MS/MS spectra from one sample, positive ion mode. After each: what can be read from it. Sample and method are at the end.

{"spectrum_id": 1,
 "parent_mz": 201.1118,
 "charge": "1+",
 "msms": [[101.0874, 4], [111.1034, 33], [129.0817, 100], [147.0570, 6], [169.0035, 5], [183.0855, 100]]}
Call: Ion formula probably C10H17O4+. This scan alone may not settle the call. Much of the strong signal is not assigned to this ion. Retention 400 s.

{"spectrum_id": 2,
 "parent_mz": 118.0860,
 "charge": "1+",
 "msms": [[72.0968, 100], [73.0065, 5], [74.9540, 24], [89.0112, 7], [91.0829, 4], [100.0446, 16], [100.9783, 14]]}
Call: Ion formula probably C5H12NO2+. Much of the strong signal is not assigned to this ion. Retention 400 s.

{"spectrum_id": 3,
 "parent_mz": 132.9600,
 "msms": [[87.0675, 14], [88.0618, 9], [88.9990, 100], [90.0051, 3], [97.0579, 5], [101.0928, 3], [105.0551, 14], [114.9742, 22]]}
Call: Likely inorganic or metal-containing ion. This scan alone may not settle the call. Retention 401 s.

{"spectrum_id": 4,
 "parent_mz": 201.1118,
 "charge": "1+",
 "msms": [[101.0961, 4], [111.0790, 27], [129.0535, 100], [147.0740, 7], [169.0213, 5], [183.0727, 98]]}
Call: Ion formula probably C10H17O4+. This scan alone may not settle the call. Retention 401 s.
Assigned peaks: m/z 129.0535 C6H9O3+; m/z 111.0790 C7H11O+; m/z 101.0961 C6H13O+

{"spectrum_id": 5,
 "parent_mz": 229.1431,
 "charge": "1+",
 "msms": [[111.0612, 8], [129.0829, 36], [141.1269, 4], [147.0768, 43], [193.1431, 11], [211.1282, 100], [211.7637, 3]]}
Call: Ion formula probably C12H21O4+. This scan alone may not settle the call. Much of the strong signal is not assigned to this ion. Retention 402 s.

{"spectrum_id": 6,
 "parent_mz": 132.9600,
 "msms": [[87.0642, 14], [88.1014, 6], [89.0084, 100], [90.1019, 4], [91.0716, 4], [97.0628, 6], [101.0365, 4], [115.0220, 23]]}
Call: Likely inorganic or metal-containing ion. This scan alone may not settle the call. Retention 402 s.

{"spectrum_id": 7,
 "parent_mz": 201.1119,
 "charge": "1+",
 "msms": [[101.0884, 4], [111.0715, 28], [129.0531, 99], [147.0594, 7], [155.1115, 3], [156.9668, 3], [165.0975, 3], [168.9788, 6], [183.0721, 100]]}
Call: Ion formula probably C10H17O4+. This scan alone may not settle the call. Much of the strong signal is not assigned to this ion. Retention 402 s.

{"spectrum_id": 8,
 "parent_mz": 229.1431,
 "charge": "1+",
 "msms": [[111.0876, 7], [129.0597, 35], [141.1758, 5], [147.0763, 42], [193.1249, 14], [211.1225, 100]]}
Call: Ion formula probably C12H21O4+. This scan alone may not settle the call. Much of the strong signal is not assigned to this ion. Retention 403 s.

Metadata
Sample origin: Homo sapiens
Acquired on: LTQ Orbitrap Velos (Thermo Scientific)
Run details: material: maternal plasma
Project: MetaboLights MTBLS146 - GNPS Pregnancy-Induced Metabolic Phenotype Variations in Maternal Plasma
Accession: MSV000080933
